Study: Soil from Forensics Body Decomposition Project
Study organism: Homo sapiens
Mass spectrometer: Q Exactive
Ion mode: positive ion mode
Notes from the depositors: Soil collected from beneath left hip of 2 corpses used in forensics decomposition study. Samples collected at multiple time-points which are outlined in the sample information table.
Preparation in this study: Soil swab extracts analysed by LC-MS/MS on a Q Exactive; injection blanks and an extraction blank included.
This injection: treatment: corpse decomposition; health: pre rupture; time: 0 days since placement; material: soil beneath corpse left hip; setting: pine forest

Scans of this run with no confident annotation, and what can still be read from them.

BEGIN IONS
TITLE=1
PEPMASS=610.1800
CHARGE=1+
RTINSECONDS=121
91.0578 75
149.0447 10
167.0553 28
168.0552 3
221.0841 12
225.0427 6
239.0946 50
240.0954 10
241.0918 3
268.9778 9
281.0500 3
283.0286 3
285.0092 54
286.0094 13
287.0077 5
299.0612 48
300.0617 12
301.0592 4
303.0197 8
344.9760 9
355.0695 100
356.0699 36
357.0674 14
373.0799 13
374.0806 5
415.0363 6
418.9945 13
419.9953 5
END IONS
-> Likely siloxane background ion. Confidence 0.95.

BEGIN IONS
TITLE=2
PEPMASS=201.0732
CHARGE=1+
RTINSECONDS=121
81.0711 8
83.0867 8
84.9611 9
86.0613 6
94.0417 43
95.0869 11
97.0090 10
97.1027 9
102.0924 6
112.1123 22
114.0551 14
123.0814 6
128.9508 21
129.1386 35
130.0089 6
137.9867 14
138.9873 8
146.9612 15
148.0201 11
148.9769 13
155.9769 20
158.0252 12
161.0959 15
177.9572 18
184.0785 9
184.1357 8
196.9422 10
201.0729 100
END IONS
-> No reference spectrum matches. Formula: undetermined.

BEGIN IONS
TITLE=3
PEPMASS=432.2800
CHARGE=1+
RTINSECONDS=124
86.0975 2
87.0453 7
89.0602 100 C4H9O2+ (piece *CCOCCO)
90.0641 3
91.0585 4
107.0714 3
129.1030 2
133.0860 69
134.0912 3
177.1146 19 C11H15NO+•
178.1181 2
229.0046 6
272.1816 2
283.1790 3
327.2069 2
387.1548 3
405.1705 11
415.2553 21 C18H39O10+ (NH3 lost)
416.0457 2
416.2635 2
END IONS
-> Likely Nonaethylene glycol, OCCOCCOCCOCCOCCOCCOCCOCCOCCO (C18H38O10, [M+NH4]+). Confidence 0.86.
Candidates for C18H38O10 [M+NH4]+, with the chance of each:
- Nonaethylene glycol, OCCOCCOCCOCCOCCOCCOCCOCCOCCO 0.86
- none of these 0.14

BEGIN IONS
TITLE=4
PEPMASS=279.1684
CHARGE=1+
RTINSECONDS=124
84.9604 2
86.0969 100 C5H12N+
87.1002 6
120.0809 6 C8H10N+
149.0233 41 C8H5O3+
150.0266 5
166.0863 6 C9H12NO2+
200.9188 2
219.0566 2
228.9135 3
235.0878 5
256.9078 2
279.1709 4 C15H23N2O3+ (precursor)
END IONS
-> C15H23N2O3+; most likely C15H22N2O3 as [M+H]+. No structure assigned. This scan alone may not settle the call. Confidence 0.73.

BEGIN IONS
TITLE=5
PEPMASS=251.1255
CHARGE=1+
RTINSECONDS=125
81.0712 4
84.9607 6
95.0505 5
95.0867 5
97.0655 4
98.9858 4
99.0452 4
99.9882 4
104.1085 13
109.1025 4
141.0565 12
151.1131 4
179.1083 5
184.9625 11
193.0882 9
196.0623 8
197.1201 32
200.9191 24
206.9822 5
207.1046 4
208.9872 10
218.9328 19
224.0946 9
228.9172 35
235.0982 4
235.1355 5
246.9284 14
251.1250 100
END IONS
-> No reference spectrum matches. Formula: undetermined. By mass alone: 97.0655 C6H9O+.

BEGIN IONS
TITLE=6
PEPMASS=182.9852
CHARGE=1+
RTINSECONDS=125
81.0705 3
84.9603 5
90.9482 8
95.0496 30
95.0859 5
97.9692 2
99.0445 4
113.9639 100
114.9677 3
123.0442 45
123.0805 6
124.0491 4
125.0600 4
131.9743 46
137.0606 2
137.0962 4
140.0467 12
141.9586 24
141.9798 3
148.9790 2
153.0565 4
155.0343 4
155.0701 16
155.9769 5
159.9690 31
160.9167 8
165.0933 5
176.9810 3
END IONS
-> Probably not a sample metabolite as such: iron adduct ion, FeC5H7N2O2+. Confidence 0.78.

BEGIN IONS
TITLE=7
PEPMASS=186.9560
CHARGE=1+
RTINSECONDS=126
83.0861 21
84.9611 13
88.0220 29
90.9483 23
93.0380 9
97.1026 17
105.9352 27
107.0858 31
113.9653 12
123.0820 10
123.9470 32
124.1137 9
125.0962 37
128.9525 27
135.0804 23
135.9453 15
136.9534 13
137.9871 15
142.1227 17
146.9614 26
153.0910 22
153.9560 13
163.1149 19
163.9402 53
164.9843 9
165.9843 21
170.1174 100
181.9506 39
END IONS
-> Likely inorganic or metal-containing ion. Confidence 0.80.

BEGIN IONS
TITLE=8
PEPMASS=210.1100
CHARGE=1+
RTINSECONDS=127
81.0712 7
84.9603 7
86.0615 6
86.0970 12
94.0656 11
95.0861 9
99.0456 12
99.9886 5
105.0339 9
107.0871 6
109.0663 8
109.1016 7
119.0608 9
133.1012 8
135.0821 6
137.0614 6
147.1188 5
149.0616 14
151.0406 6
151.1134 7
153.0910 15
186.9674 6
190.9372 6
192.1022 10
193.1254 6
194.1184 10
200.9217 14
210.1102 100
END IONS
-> Composition C9H17NNaO3+; not identified further. This ion alone may not settle the call.

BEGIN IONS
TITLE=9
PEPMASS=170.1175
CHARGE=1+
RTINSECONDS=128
79.0548 25 C6H7+ (C3H9NO2 lost)
81.0704 14 C6H9+ (C3H7NO2 lost)
83.0861 59 C6H11+ (C3H5NO2 lost)
86.0606 11 C4H8NO+ (C5H8O lost)
88.9530 9
89.0714 96
89.9403 13
93.0704 19 C7H9+ (C2H7NO2 lost)
95.0859 7 C7H11+ (C2H5NO2 lost)
97.1016 64 C7H13+ (C2H3NO2 lost)
100.1124 9 C6H14N+ (C3H2O2 lost)
107.0858 67 C8H11+ (CH5NO2 lost)
107.9507 16
109.1015 53 C8H13+ (CH3NO2 lost)
111.0443 8 C6H7O2+ (C3H9N lost)
111.0807 20 C7H11O+ (C2H5NO lost)
124.1122 27 C8H14N+ (CH2O2 lost)
125.0962 74 C8H13O+ (CH3NO lost)
125.9611 20
126.1010 8
130.9664 40
135.0804 32 C9H11O+ (H2O + NH3 lost)
142.1225 23 C8H16NO+ (CO lost)
148.0202 7
148.9770 100
152.1069 8 C9H14NO+ (H2O lost)
153.0909 30 C9H13O2+ (NH3 lost)
170.1173 48 C9H16NO2+ (precursor)
END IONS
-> Composition C9H16NO2+; not identified further. Confidence 1.00.

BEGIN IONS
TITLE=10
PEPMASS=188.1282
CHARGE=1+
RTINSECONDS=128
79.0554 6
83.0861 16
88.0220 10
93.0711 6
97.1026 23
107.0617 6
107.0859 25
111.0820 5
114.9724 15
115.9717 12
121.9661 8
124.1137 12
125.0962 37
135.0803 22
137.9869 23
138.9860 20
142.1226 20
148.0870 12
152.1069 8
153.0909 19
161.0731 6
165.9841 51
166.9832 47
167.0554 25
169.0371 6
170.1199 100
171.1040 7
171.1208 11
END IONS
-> C9H18NO3+; most likely C9H17NO3 as [M+H]+. No structure assigned.

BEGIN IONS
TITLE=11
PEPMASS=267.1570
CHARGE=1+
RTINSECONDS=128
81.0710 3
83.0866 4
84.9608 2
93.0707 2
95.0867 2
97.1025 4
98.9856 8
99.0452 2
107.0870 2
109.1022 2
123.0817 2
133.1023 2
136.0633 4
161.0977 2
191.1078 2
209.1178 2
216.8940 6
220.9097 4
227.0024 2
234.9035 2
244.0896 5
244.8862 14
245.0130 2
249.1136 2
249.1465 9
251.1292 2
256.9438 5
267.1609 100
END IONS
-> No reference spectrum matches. Formula: undetermined. Neutral losses: H2O to 249.1465.

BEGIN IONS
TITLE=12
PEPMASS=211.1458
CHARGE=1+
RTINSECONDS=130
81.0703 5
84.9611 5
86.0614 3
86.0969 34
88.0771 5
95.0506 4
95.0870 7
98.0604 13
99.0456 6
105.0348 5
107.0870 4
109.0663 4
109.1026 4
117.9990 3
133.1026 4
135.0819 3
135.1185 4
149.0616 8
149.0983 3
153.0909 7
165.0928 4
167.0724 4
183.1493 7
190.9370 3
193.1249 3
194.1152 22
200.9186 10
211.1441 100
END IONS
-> Best ion formula, uncertain: C11H19N2O2+.

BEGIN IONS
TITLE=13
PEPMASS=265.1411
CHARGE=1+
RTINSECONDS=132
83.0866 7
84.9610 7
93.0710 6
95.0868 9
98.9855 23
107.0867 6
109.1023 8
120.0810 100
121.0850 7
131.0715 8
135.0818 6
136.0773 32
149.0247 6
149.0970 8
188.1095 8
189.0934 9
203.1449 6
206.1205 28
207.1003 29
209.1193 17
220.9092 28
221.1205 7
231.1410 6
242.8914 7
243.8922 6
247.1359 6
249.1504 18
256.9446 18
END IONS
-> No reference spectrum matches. Formula: undetermined. By mass alone: 120.0810 C8H10N+.

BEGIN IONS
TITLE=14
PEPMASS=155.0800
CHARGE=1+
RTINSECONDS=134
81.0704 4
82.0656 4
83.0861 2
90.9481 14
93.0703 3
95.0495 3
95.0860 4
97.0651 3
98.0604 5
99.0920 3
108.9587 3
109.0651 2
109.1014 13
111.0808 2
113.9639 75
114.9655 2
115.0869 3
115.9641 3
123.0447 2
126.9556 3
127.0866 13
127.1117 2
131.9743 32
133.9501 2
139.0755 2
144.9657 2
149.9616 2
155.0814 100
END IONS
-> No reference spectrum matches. Formula: undetermined. By mass alone: 127.0866 C6H11N2O+, 98.0604 C5H8NO+.

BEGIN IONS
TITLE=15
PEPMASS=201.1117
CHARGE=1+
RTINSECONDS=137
81.0711 11
91.0548 14 C7H7+
93.0704 20 C7H9+
94.0418 28 C6H6O+•
95.0860 44 C7H11+
101.0250 8
109.1027 28
112.1125 21
114.0553 16
119.0857 87 C9H11+ (CH6O4 lost)
120.0903 8
128.9510 22
129.1387 26
137.0961 100 C9H13O+ (CH2O2 + H2O lost)
137.9888 10
138.1013 14
146.9615 16
147.0803 15 C10H11O+ (3 H2O lost)
148.0185 12
148.9790 12
155.1069 12 C9H15O2+ (CH2O2 lost)
155.9748 17
161.0981 10
165.0909 24 C10H13O2+ (2 H2O lost)
167.1068 19
177.9565 14
196.9426 10
201.1142 36 C10H17O4+ (precursor)
END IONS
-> C10H17O4+; most likely C10H16O4 as [M+H]+. No structure assigned. Confidence 0.79.

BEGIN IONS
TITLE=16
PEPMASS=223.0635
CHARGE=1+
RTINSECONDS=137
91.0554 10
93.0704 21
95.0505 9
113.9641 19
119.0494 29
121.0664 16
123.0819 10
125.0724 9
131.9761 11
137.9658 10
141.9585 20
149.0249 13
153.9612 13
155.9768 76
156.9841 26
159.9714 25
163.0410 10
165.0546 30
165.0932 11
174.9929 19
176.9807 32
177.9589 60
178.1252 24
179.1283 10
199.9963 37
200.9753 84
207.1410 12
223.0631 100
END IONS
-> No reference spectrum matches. Formula: undetermined. By mass alone: 93.0704 C7H9+.

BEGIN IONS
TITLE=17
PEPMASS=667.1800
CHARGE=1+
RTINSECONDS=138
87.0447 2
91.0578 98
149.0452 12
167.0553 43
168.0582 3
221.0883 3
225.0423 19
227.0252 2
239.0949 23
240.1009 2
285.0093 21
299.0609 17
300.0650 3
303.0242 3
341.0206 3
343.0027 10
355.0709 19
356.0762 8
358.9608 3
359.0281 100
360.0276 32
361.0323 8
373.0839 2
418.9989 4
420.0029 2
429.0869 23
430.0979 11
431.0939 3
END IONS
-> Likely siloxane background ion. Confidence 0.95.

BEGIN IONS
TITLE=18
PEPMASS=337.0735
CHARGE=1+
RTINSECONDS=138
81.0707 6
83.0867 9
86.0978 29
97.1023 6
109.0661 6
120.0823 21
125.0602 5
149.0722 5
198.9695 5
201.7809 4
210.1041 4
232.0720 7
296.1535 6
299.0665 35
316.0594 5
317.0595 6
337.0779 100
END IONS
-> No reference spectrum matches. Formula: undetermined. By mass alone: 125.0602 C7H9O2+, 81.0707 C6H9+.

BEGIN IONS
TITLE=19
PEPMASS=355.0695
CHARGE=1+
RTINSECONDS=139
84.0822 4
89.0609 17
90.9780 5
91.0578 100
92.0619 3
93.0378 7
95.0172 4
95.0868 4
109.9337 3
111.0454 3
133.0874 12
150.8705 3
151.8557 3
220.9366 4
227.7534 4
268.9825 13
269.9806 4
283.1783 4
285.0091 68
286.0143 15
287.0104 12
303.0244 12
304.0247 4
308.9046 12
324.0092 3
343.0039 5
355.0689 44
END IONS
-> Likely siloxane background ion. This scan alone may not settle the call. Confidence 0.93.
